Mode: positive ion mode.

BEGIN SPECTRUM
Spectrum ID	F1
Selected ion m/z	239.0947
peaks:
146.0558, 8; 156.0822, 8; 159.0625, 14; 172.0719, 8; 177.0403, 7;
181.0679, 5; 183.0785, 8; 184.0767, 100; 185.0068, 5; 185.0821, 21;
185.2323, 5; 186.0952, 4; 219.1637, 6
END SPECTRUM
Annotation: Likely calcium adduct ion: CaC9H17N3O2+. This scan alone may not settle the call. It comes off at 3.9 min.

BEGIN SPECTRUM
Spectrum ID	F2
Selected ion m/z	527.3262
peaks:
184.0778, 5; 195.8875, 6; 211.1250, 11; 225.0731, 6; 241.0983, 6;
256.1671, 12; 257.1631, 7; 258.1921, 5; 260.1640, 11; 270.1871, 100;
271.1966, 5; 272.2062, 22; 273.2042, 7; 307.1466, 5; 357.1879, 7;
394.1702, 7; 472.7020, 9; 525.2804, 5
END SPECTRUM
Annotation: Tentative composition C26H48NaO9+. This scan alone may not settle the call. Some main peaks are unassigned, so the spectrum may be mixed. It comes off at 4.2 min.

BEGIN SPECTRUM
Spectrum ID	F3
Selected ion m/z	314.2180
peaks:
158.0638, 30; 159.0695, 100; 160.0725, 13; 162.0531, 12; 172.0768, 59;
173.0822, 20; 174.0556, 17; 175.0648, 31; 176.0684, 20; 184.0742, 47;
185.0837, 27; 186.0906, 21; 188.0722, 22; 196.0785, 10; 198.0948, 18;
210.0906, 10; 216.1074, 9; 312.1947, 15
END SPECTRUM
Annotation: Likely calcium adduct ion: CaC17H33NNa+. It comes off at 4.6 min.

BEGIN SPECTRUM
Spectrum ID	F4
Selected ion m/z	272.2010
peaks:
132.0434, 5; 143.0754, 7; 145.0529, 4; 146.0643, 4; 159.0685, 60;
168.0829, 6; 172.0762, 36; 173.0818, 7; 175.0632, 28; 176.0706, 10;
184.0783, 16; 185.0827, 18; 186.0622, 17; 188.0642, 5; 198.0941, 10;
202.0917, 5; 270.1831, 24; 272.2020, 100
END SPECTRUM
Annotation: Likely formula C18H25NO ([M+H]+, ion C18H26NO+). It comes off at 4.7 min.

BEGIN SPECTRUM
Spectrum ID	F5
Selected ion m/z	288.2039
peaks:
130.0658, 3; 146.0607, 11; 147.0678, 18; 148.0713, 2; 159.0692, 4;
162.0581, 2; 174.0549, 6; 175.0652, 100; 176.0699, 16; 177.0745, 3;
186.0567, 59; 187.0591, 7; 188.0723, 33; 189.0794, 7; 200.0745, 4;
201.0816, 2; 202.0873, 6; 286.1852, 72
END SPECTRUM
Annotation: Likely calcium adduct ion: CaC17H30N+. It comes off at 4.7 min.

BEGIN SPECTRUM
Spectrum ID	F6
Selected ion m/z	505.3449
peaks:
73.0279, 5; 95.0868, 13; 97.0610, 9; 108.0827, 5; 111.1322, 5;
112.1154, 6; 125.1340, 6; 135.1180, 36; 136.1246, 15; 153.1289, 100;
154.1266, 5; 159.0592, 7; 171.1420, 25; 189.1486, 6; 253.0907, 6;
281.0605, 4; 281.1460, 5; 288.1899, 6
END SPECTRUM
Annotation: Likely Rha-C10-C10, CCCCCCCC(CC(=O)O)OC(=O)CC(CCCCCCC)OC1OC(C)C(O)C(O)C1O or a close isomer (C26H48O9, [M+H]+). It comes off at 4.9 min.
Assigned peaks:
- 73.0279 C3H5O2+
- 95.0868 C7H11+
- 125.1340 C9H17+
- 135.1180 C10H15+
- 153.1289 C10H17O+
- 189.1486 C10H21O3+
- 253.0907 C9H17O8+
Structure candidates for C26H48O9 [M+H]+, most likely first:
- Rha-C10-C10, CCCCCCCC(CC(=O)O)OC(=O)CC(CCCCCCC)OC1OC(C)C(O)C(O)C1O 76%
- not listed 24%

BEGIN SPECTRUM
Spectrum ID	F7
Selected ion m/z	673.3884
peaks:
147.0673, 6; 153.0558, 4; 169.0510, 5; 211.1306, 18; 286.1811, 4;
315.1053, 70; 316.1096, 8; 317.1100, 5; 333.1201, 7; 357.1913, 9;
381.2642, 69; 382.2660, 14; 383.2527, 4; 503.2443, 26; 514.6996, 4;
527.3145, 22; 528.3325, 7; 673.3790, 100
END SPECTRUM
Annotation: [M+Na]+ of C32H58O13; a weak lead is Rha-Rha-C10-C10, CCCCCCCC(CC(=O)O)OC(=O)CC(CCCCCCC)OC1OC(C)C(O)C(O)C1OC1OC(C)C(O)C(O)C1O or something close to it. Class: Fatty Acyls. It comes off at 5.0 min.
Assigned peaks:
- 153.0558 C8H9O3+
- 169.0510 C8H9O4+
- 333.1201 C14H21O9+
- 527.3145 C26H48NaO9+
- 673.3790 precursor
Structure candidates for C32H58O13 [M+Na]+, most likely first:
- Rha-Rha-C10-C10, CCCCCCCC(CC(=O)O)OC(=O)CC(CCCCCCC)OC1OC(C)C(O)C(O)C1OC1OC(C)C(O)C(O)C1O 64%
- CCCCCCCC(CC(=O)O)OC(=O)CC(CCCCCCC)OC1OC(C)C(O)C(OC2OC(C)C(O)C(O)C2O)C1O 6%
- CCCCCCCC(CC(=O)O)OC(=O)CC(CCCCCCC)OC1(OC2OC(C)C(O)C(O)C2O)COC(C)C(O)C1O 5%
- CCCCCC(C)C(CC(=O)O)OC(=O)CC(OC1OC(C)C(O)C(O)C1OC1OC(C)C(O)C(O)C1O)C(C)CCCCC 4%
- not listed 21%

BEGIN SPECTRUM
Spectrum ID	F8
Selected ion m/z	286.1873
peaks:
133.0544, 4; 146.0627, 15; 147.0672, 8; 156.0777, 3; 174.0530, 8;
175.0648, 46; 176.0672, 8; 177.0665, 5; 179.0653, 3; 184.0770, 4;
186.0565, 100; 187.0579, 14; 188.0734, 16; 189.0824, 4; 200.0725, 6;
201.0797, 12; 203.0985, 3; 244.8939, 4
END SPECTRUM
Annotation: Likely calcium adduct ion: CaC17H28N+. This scan alone may not settle the call. It comes off at 5.1 min.

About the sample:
Organism: Pseudomonas aeruginosa
MS platform: microTOF LC
Preparation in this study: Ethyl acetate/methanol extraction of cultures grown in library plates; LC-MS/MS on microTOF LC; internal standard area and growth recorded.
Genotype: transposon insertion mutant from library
Extract: ethyl acetate/methanol
Strain: PA14
Dataset: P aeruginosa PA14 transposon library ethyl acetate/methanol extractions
Tags: proteomics
